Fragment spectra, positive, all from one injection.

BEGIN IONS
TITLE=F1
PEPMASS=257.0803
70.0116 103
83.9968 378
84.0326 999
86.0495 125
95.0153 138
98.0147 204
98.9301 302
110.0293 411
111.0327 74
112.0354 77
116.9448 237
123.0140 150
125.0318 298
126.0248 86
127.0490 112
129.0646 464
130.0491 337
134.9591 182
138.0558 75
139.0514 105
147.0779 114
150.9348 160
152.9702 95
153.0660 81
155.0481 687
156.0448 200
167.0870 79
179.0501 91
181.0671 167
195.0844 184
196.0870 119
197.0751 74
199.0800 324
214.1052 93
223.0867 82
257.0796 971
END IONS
Fragments with one fitting formula: 138.0558 C7H8NO2+. Eluted at 18 s.

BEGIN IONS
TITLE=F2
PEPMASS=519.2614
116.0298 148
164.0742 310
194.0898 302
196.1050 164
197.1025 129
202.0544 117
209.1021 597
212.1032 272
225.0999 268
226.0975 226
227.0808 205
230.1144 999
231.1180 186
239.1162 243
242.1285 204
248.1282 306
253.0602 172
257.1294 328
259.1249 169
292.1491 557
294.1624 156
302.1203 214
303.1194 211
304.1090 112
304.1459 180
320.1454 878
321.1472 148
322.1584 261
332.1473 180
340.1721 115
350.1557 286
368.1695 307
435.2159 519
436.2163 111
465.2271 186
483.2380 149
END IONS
Losses from the precursor: 2 H2O to 483.2380, 3 H2O to 465.2271. Eluted at 88 s.

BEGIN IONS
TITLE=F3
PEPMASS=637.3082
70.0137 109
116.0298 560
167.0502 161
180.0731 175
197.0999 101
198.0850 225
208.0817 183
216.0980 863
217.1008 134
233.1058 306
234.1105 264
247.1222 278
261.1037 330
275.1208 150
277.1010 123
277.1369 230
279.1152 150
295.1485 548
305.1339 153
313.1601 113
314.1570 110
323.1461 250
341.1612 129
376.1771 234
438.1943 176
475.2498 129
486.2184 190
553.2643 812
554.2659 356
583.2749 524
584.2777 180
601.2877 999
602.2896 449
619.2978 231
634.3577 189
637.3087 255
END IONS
Losses from the precursor: H2O to 619.2978, 2 H2O to 601.2877, 3 H2O to 583.2749, C6H10O5 to 475.2498. Eluted at 159 s.

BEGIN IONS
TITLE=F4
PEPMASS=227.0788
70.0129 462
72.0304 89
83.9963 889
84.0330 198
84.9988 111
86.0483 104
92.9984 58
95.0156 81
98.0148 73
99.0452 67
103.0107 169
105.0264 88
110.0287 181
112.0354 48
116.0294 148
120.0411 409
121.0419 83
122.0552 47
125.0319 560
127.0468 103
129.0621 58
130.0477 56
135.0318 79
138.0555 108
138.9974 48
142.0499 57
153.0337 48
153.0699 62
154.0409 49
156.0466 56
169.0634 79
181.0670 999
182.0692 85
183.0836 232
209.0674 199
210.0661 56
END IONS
Losses from the precursor: H2O to 209.0674. Fragments with one fitting formula: 142.0499 C6H8NO3+, 99.0452 C5H7O2+. Eluted at 40 s.

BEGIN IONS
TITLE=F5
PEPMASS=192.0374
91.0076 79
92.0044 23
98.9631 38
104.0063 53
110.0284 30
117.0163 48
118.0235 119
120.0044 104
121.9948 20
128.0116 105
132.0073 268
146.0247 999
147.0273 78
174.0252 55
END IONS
Probably not a sample metabolite as such: calcium adduct ion, CaC5H14NO2S+. Confidence 0.53. Eluted at 31 s.

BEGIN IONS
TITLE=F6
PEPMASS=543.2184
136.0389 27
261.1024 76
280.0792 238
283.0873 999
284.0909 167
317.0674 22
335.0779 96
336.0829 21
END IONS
Candidate ion formulas, none certain: C28H35N2O7S+ (score 0.13, explains 97%). Eluted at 123 s.

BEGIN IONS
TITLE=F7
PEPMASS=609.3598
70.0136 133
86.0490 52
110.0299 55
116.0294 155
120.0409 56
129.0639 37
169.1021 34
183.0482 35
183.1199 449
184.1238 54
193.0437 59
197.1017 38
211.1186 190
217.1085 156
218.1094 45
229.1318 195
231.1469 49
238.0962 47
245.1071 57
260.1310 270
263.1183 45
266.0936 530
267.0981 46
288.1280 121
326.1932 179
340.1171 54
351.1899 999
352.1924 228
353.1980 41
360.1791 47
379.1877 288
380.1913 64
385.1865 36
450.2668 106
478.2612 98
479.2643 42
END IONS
Candidate ion formulas, none certain: C32H53N2O7S+ (score 0.09, explains 93%). Eluted at 200 s.

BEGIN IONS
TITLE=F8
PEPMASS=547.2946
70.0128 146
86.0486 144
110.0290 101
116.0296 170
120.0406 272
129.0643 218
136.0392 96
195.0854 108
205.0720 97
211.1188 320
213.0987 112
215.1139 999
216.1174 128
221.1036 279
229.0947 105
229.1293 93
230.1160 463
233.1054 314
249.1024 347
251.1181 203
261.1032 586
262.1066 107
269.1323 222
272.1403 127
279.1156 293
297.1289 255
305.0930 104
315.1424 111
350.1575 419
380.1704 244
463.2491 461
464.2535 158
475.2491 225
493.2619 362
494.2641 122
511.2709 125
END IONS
Losses from the precursor: 2 H2O to 511.2709, 3 H2O to 493.2619. Eluted at 162 s.

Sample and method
Organism or sample type: Photobacterium galatheae
Instrument: impact HD
Study design: Four DSMZ bacterial strains were cultured in four DSMZ media at two temperatures and extracted with methanol or water by C18 SPE. The exometabolome was profiled by LC-MS/MS to validate the predicted ngercheumicin nonribosomal peptide cluster of Photobacterium galatheae.
Run details: medium: DSMZ medium 535; extract: methanol; strain: DSM 100496; setting: growth temperature 28 C
Data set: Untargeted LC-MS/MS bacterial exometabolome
